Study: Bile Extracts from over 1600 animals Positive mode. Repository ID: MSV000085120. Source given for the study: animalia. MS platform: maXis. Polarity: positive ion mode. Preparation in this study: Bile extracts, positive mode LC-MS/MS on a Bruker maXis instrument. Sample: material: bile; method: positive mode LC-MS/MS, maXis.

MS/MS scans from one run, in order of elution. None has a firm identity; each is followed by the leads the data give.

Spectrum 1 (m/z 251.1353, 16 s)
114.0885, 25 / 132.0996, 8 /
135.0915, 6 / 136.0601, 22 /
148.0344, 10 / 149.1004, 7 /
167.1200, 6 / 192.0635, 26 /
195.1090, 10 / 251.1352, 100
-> Tentative composition C11H20N2NaO3+. Another ion of the same compound would help confirm this.

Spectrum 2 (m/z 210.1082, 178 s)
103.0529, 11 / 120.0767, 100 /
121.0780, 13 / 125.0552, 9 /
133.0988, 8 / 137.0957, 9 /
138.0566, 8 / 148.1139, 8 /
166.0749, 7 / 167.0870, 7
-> Small ions: 137.0957 C9H13O+.

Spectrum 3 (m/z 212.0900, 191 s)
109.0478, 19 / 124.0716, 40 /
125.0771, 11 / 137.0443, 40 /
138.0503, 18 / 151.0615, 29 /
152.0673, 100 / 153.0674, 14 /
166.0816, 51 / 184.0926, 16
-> Tentative composition C10H14NO4+. This scan alone may not settle the call. Some main peaks are unassigned, so the spectrum may be mixed.

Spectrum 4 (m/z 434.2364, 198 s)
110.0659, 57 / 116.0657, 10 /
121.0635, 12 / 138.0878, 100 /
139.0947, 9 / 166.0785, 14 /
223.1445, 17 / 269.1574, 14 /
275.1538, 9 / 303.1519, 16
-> Unknown.

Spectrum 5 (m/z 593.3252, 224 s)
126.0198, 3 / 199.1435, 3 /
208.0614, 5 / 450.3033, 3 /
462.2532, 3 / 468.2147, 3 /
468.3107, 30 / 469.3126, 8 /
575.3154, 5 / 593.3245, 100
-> Tentative formulas, best first: C31H49N2O7S+ (87% of fragment height).

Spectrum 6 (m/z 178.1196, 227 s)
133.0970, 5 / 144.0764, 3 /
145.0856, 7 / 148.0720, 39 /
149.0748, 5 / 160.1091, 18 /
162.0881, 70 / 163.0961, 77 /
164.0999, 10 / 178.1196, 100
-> Tentative formulas, best first: C9H17NNaO+ (65% of fragment height).

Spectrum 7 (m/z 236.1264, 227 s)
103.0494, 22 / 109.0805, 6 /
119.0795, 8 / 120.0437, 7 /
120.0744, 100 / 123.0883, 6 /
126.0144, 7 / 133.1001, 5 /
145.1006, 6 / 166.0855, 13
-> Ion C13H18NO3+, likely [M+H]+ of C13H17NO3; structure open. Some main peaks are unassigned, so the spectrum may be mixed.

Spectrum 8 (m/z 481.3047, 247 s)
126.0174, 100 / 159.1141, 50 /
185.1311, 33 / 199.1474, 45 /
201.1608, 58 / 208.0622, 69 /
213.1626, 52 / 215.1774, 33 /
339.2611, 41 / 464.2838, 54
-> Small ions: 126.0174 C5H4NO3+. Tentative formulas, best first: C29H41N2O4+ (78% of fragment height).

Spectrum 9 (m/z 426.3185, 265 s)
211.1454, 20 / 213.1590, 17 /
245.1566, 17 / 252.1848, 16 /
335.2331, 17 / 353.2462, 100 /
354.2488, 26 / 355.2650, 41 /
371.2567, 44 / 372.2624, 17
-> Composition C24H44NO5+; not identified further. This scan alone may not settle the call. Some main peaks are unassigned, so the spectrum may be mixed.

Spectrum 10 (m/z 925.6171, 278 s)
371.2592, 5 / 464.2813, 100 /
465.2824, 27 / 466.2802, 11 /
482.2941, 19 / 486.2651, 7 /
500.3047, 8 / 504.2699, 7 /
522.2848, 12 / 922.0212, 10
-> A weak lead: PI 42:4, C51H91O13P, [M+H-H2O]+.

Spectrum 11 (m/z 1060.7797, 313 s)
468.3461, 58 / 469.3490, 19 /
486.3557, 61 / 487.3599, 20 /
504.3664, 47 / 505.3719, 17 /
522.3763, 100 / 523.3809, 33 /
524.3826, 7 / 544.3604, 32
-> Composition C60H106N3O12+; not identified further. Another ion of the same compound would help confirm this.

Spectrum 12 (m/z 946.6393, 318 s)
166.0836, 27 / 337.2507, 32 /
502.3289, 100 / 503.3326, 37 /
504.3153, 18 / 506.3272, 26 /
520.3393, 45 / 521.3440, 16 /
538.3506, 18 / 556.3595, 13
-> Ion C57H88NO10+, likely [M+H]+ of C57H87NO10; structure open.
Possible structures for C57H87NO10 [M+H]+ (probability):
CC(CCC(=O)OC1CCC2(C)C(C1)CC(O)C1C2CC(O)C2(C)C(C(C)CCC(=O)NC(Cc3ccccc3)C(=O)O)CCC12)C1CCC2C3C(O)CC4CC(O)CCC4(C)C3CC(O)C12C (in silico) (0.20)
none of these (0.80)
Peak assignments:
166.0836: C9H12NO2+
337.2507: C24H33O+
504.3153: C25H46NO9+
506.3272: C25H48NO9+
556.3595: C33H50NO6+

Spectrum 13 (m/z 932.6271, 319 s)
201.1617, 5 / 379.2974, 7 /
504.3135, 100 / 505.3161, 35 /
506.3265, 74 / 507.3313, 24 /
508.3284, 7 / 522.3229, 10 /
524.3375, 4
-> Tentative composition C52H87N2O12+. What was isolated is the M+1 isotope of that ion.

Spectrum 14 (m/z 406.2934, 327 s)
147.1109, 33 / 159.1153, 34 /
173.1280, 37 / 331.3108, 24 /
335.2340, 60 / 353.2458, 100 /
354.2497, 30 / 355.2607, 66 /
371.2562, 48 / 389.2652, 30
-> Ion C24H40NO4+, likely [M+NH4]+ of C24H36O4; structure open.

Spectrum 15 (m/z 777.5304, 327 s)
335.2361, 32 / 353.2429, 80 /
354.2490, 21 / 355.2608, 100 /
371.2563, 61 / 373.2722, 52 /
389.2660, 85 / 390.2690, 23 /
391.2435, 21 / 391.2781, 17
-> Tentative composition C48H73O8+.
Peak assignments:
335.2361: C24H31O+
353.2429: C24H33O2+
355.2608: C24H35O2+
371.2563: C24H35O3+
373.2722: C24H37O3+
389.2660: C24H37O4+
391.2435: C23H35O5+
391.2781: C24H39O4+

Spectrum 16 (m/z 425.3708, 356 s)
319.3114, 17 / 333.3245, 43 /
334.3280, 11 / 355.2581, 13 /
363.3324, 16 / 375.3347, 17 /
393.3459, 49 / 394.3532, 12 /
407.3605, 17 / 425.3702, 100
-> Tentative formulas, best first: C25H49N2O3+ (77% of fragment height). The first would be C25H48N2O3 as [M+H]+. Assuming C25H49N2O3+: peaks explained: 407.3605 C25H47N2O2+, 393.3459 C24H45N2O2+, 375.3347 C24H43N2O+, 363.3324 C23H43N2O+, 333.3245 C22H41N2+.

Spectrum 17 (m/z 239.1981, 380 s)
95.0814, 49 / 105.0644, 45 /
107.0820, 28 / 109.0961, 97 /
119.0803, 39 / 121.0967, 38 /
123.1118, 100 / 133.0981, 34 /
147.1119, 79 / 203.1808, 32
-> Unknown.

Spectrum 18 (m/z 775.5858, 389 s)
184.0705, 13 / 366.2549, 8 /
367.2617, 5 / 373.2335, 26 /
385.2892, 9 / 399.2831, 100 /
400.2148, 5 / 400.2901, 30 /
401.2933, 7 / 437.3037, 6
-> Tentative composition C48H80NaO6+. Another ion of the same compound would help confirm this.
Peak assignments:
367.2617: C25H35O2+
437.3037: C29H41O3+

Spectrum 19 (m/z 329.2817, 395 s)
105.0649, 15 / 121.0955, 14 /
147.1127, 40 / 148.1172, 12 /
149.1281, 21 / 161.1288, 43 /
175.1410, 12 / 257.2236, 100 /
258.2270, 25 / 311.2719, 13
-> Small ions: 121.0955 C4H13N2O2+.

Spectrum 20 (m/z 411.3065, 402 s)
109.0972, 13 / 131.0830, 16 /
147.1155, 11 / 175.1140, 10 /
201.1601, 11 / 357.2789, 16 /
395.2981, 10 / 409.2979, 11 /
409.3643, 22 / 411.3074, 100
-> Small ions: 147.1155 C11H15+.

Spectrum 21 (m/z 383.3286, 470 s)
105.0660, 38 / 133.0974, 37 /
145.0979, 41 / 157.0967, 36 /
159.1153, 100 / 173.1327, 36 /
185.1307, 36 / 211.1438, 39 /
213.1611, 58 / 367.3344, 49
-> Composition C27H43O+; not identified further.

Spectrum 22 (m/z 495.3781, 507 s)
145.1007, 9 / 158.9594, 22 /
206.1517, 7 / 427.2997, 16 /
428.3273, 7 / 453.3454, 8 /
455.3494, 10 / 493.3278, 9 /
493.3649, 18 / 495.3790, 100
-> Tentative composition C31H52NaO3+. Another ion of the same compound would help confirm this.

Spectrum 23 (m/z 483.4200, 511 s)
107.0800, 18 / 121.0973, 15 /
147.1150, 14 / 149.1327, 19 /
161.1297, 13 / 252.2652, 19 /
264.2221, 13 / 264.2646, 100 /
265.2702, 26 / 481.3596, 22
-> Small ions: 107.0800 C3H11N2O2+.

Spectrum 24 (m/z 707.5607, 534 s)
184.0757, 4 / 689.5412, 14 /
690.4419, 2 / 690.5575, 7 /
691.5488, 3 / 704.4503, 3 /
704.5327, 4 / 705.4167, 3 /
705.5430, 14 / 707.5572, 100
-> Precursor loses H2O to 689.5412.

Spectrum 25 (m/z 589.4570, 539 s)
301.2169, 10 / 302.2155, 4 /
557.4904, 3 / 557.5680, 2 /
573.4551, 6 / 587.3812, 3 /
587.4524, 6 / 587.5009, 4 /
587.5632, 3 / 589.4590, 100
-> Tentative composition C38H62NaO3+. Another ion of the same compound would help confirm this.

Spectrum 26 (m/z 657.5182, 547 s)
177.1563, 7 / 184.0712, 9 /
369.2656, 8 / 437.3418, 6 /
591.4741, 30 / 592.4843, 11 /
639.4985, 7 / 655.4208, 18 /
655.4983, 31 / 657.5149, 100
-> Unknown.

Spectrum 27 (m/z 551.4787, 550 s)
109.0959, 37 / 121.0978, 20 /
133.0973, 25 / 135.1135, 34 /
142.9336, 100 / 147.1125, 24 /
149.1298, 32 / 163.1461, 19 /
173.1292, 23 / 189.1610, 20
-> Not annotated.

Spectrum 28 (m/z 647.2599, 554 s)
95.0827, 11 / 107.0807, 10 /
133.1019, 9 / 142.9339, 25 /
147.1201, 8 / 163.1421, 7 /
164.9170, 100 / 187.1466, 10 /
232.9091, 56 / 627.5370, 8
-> Small ions: 163.1421 C7H19N2O2+.

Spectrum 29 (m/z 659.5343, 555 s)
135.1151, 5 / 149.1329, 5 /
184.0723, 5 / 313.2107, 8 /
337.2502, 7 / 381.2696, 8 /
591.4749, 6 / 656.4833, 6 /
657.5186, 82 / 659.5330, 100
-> Tentative formulas, best first: C40H71N2O5+ (79% of fragment height).

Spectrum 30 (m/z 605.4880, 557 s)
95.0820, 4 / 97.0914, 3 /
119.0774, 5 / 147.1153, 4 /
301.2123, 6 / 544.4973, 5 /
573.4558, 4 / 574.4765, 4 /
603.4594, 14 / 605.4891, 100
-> Precursor loses CH4O to 573.4558. Small ions: 147.1153 C11H15+.

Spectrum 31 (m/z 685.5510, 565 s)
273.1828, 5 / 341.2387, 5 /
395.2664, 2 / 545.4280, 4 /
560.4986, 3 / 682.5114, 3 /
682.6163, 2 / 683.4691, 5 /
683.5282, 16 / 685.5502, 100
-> Tentative composition C40H78O6P+. Another ion of the same compound would help confirm this.

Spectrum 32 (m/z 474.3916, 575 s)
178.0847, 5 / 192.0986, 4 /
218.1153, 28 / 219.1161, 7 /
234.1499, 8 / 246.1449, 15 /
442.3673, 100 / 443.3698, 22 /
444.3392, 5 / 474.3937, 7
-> Ion C30H52NO3+, likely [M+H]+ of C30H51NO3; structure open.
Peak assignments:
178.0847: C10H12NO2+
192.0986: C11H14NO2+
218.1153: C13H16NO2+
246.1449: C15H20NO2+
442.3673: C29H48NO2+
474.3937: C30H52NO3+ precursor

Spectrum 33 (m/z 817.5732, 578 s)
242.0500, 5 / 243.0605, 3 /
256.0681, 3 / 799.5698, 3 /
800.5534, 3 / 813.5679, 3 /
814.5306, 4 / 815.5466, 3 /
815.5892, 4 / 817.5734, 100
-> No confident match or formula.

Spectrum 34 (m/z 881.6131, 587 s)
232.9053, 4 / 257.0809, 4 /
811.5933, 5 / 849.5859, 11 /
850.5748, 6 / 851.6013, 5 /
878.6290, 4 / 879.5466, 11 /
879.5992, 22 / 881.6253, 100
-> Precursor loses CH2O to 851.6013, CH4O to 849.5859.
